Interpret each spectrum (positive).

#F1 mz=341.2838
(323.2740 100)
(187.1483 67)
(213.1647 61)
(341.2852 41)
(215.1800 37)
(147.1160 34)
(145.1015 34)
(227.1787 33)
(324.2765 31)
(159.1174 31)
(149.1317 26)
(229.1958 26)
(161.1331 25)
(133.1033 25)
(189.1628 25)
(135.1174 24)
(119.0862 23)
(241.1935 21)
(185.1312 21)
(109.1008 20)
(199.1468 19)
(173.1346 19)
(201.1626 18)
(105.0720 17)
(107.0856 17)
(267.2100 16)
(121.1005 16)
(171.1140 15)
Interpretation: Likely formula C24H40O3 ([M+H-2H2O]+, ion C24H37O+). Likely class: Steroids and steroid derivatives. (p = 0.78). Elutes at 6.4 min.
Peak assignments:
  341.2852 C24H37O+ (precursor)
  323.2740 C24H35+ loss of H2O
  267.2100 C20H27+ loss of C4H10O
  229.1958 C17H25+ loss of C7H12O
  227.1787 C17H23+ loss of C7H14O
  215.1800 C16H23+ loss of C8H14O
  213.1647 C16H21+ loss of C8H16O
  187.1483 C14H19+ loss of C10H18O
  161.1331 C12H17+ loss of C12H20O
  159.1174 C12H15+ loss of C12H22O
  149.1317 C11H17+ loss of C13H20O
  147.1160 C11H15+ loss of C13H22O
  145.1015 C11H13+ loss of C13H24O
  135.1174 C10H15+
  121.1005 C9H13+
  119.0862 C9H11+
  109.1008 C8H13+
  107.0856 C8H11+
Candidates, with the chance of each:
  CC(CCC=O)C1CCC2C3C(O)CC4CCCCC4(C)C3CC(O)C12C as [M+H-2H2O]+ 0.06
  CC(CCC=O)C1CCC2C3CCC4CC(=O)CCC4(C)C3CCC12C as [M+H-H2O]+ 0.05
  Lithocholic acid, CC(CCC(=O)O)C1CCC2C3CCC4CC(O)CCC4(C)C3CCC12C as [M+H-2H2O]+ 0.04
  CC(CCC=O)C1CCC2C3CC(O)C4CC(O)CCC4(C)C3CCC12C as [M+H-2H2O]+ 0.03
  something else 0.82

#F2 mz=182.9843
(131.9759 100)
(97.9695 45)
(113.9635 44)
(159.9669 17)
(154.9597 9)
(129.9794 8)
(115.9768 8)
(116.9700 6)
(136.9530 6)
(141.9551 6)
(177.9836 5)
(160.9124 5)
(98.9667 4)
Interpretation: Likely inorganic or metal-containing ion. (p = 0.80). Elutes at 0.9 min.

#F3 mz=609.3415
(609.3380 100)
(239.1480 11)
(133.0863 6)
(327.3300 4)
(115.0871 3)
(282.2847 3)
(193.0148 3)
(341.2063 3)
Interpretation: Small ions: 133.0863 C6H13O3+, 115.0871 C5H11N2O+. Elutes at 9.7 min.

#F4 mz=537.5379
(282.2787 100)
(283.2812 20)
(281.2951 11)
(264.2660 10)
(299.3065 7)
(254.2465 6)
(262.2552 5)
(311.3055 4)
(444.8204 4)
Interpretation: [M+H]+ of C34H68N2O2; a weak lead is N-[2-(hexadecanoylamino)ethyl]hexadecanamide, CCCCCCCCCCCCCCCC(=O)NCCNC(=O)CCCCCCCCCCCCCCC or something close to it. Likely class: Fatty Acyls. (p = 0.52). Elutes at 9.0 min.
Peak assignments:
  311.3055 C19H39N2O+
  299.3065 C18H39N2O+
  282.2787 C18H36NO+
  281.2951 C18H37N2+
Candidates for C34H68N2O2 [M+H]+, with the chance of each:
  N-[2-(hexadecanoylamino)ethyl]hexadecanamide, CCCCCCCCCCCCCCCC(=O)NCCNC(=O)CCCCCCCCCCCCCCC 0.41
  something else 0.59

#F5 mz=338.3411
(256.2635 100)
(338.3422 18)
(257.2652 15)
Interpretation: Likely N-cyclohexylhexadecanamide, CCCCCCCCCCCCCCCC(=O)NC1CCCCC1 or a close isomer (C22H43NO, [M+H]+). Likely class: Fatty Acyls. (p = 0.74). Elutes at 8.1 min.
Peak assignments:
  338.3422 C22H44NO+ (precursor)
  256.2635 C16H34NO+ loss of C6H10
Candidates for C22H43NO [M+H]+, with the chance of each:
  N-cyclohexylhexadecanamide, CCCCCCCCCCCCCCCC(=O)NC1CCCCC1 0.74
  something else 0.26

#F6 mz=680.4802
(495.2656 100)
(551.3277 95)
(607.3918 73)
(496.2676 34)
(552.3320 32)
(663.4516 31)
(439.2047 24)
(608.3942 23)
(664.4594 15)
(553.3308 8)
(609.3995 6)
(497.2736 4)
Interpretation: [M+NH4]+ of C42H63O4P, probably Tris(2,4-di-tert-butylphenyl)phosphate, CC(C)(C)c1ccc(OP(=O)(Oc2ccc(C(C)(C)C)cc2C(C)(C)C)Oc2ccc(C(C)(C)C)cc2C(C)(C)C)c(C(C)(C)C)c1. Likely class: Organic phosphoric acids and derivatives. (p = 0.80). Elutes at 9.8 min.
Peak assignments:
  664.4594 C42H65O4P+•
  663.4516 C42H64O4P+ loss of NH3
  607.3918 C38H56O4P+ loss of C4H11N
  551.3277 C34H48O4P+ loss of C8H19N
  495.2656 C30H40O4P+ loss of C12H27N
  439.2047 C26H32O4P+
Candidates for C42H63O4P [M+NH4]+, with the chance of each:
  Tris(2,4-di-tert-butylphenyl)phosphate, CC(C)(C)c1ccc(OP(=O)(Oc2ccc(C(C)(C)C)cc2C(C)(C)C)Oc2ccc(C(C)(C)C)cc2C(C)(C)C)c(C(C)(C)C)c1 0.80
  something else 0.20

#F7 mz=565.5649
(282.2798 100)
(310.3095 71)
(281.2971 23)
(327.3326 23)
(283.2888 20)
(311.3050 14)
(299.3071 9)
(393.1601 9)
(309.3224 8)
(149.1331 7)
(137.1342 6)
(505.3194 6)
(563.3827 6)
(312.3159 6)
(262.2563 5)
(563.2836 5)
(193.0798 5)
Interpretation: Likely N-[2-(hexadecanoylamino)ethyl]octadecanamide, CCCCCCCCCCCCCCCCCC(=O)NCCNC(=O)CCCCCCCCCCCCCCC or a close isomer (C36H72N2O2, [M+H]+). Likely class: Fatty Acyls. This scan alone may not settle the call. (p = 0.72). Elutes at 9.5 min.
Peak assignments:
  311.3050 C19H39N2O+
  310.3095 C20H40NO+
  299.3071 C18H39N2O+
  282.2798 C18H36NO+
  149.1331 C11H17+
Candidates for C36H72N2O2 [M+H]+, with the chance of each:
  N-[2-(hexadecanoylamino)ethyl]octadecanamide, CCCCCCCCCCCCCCCCCC(=O)NCCNC(=O)CCCCCCCCCCCCCCC 0.72
  something else 0.28

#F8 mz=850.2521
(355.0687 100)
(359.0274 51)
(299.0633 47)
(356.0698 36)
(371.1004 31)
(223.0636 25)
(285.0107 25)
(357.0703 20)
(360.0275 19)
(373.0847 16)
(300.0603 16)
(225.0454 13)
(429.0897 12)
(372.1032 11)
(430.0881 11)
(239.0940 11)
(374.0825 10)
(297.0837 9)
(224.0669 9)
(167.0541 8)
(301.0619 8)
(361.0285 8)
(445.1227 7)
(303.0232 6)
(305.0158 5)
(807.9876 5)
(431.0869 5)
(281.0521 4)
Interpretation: Likely siloxane background ion. (p = 0.95). Elutes at 9.3 min.

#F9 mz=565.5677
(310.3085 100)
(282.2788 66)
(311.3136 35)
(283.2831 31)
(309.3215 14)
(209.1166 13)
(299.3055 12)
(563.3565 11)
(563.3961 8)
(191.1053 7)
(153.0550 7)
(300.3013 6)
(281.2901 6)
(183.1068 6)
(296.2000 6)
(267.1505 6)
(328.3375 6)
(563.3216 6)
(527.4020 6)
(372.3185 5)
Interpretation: The ion is C36H73N2O2+. This scan alone may not settle the call. Elutes at 9.6 min.

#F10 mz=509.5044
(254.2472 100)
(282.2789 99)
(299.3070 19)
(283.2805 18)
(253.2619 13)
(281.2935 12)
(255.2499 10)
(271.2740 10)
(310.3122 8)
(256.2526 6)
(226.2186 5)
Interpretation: [M+H]+ of C32H64N2O2; a weak lead is N-[2-(tetradecanoylamino)ethyl]hexadecanamide, CCCCCCCCCCCCCCCC(=O)NCCNC(=O)CCCCCCCCCCCCC or something close to it. Likely class: Fatty Acyls. (p = 0.50). Elutes at 9.2 min.
Peak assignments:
  299.3070 C18H39N2O+
  282.2789 C18H36NO+
  271.2740 C16H35N2O+
  254.2472 C16H32NO+
Candidates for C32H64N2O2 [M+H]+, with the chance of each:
  N-[2-(tetradecanoylamino)ethyl]hexadecanamide, CCCCCCCCCCCCCCCC(=O)NCCNC(=O)CCCCCCCCCCCCC 0.50
  something else 0.50

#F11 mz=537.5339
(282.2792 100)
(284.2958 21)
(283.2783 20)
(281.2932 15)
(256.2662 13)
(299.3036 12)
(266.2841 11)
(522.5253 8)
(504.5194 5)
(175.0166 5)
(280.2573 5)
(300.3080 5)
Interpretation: [M+H]+ of C34H68N2O2; a weak lead is N-[2-(hexadecanoylamino)ethyl]hexadecanamide, CCCCCCCCCCCCCCCC(=O)NCCNC(=O)CCCCCCCCCCCCCCC or something close to it. This scan alone may not settle the call. (p = 0.70). Elutes at 9.5 min.
Peak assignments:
  284.2958 C18H38NO+
  282.2792 C18H36NO+
  266.2841 C18H36N+
Candidates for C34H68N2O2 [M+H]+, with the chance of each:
  N-[2-(hexadecanoylamino)ethyl]hexadecanamide, CCCCCCCCCCCCCCCC(=O)NCCNC(=O)CCCCCCCCCCCCCCC 0.70
  something else 0.30

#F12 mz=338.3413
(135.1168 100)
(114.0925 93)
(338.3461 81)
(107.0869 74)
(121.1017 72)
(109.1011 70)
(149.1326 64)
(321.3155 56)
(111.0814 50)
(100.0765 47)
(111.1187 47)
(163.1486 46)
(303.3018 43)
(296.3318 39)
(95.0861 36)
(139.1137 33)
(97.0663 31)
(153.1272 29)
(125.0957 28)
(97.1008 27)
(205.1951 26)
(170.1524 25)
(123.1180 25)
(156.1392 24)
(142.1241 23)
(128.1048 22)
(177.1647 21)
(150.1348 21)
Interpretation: Mass differences fit NH3 to 321.3155, C2H2O to 296.3318. Small ions: 153.1272 C10H17O+, 135.1168 C10H15+, 121.1017 C9H13+, 109.1011 C8H13+, 100.0765 C5H10NO+, 97.1008 C7H13+, 95.0861 C7H11+. Elutes at 8.2 min.

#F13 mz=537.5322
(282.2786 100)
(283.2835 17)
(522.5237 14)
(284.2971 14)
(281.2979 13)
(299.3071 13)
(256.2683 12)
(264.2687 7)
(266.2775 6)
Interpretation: [M+H]+ of C34H68N2O2; a weak lead is N-[2-(hexadecanoylamino)ethyl]hexadecanamide, CCCCCCCCCCCCCCCC(=O)NCCNC(=O)CCCCCCCCCCCCCCC or something close to it. This scan alone may not settle the call. (p = 0.65). Elutes at 9.5 min.
Peak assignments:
  299.3071 C18H39N2O+
  282.2786 C18H36NO+
  264.2687 C18H34N+
Candidates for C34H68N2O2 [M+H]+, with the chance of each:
  N-[2-(hexadecanoylamino)ethyl]hexadecanamide, CCCCCCCCCCCCCCCC(=O)NCCNC(=O)CCCCCCCCCCCCCCC 0.65
  something else 0.35

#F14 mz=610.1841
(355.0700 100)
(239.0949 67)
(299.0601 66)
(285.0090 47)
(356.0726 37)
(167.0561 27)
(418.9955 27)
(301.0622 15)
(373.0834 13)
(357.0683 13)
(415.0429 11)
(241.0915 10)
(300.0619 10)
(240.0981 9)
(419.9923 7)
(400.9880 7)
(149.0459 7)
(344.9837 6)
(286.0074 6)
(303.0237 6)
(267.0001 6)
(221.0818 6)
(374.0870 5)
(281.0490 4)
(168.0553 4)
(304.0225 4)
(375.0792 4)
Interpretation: Likely siloxane background ion. This scan alone may not settle the call. (p = 0.93). Elutes at 9.7 min.

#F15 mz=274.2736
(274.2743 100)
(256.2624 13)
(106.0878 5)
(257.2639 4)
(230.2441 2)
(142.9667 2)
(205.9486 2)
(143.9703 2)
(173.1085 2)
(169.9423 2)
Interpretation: The ion is C16H36NO2+. Elutes at 4.7 min.

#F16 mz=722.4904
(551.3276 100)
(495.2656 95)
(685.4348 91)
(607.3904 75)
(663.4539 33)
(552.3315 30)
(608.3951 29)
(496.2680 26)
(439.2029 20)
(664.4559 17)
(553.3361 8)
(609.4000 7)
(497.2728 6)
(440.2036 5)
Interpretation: Unknown. Elutes at 9.8 min.

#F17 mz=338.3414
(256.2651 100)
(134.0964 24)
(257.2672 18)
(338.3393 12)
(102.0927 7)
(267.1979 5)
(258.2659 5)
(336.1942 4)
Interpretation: Ion formula probably C22H44NO+. This scan alone may not settle the call. Elutes at 8.1 min.

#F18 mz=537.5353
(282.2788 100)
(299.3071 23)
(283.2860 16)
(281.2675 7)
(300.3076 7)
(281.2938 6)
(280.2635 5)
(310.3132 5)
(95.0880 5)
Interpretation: [M+H]+ of C34H68N2O2; a weak lead is N-[2-(hexadecanoylamino)ethyl]hexadecanamide, CCCCCCCCCCCCCCCC(=O)NCCNC(=O)CCCCCCCCCCCCCCC or something close to it. Likely class: Fatty Acyls. (p = 0.51). Elutes at 9.7 min.
Peak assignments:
  299.3071 C18H39N2O+
  282.2788 C18H36NO+
  281.2938 C18H37N2+
  280.2635 C18H34NO+
Candidates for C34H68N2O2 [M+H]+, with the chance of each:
  N-[2-(hexadecanoylamino)ethyl]hexadecanamide, CCCCCCCCCCCCCCCC(=O)NCCNC(=O)CCCCCCCCCCCCCCC 0.51
  something else 0.49

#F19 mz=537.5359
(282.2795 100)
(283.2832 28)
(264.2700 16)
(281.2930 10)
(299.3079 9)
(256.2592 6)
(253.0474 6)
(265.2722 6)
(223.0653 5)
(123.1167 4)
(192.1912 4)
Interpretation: [M+H]+ of C34H68N2O2; a weak lead is N-[2-(hexadecanoylamino)ethyl]hexadecanamide, CCCCCCCCCCCCCCCC(=O)NCCNC(=O)CCCCCCCCCCCCCCC or something close to it. This scan alone may not settle the call. (p = 0.53). Elutes at 9.0 min.
Peak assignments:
  282.2795 C18H36NO+
  123.1167 C9H15+
Candidates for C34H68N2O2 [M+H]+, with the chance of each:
  N-[2-(hexadecanoylamino)ethyl]hexadecanamide, CCCCCCCCCCCCCCCC(=O)NCCNC(=O)CCCCCCCCCCCCCCC 0.53
  something else 0.47

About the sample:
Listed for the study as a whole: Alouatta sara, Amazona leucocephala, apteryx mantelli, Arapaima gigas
MS platform: maXis
This injection: extract: methanol, 6x diluted; method: Kinetex Polar C18, qTOF maXis, positive mode
Project: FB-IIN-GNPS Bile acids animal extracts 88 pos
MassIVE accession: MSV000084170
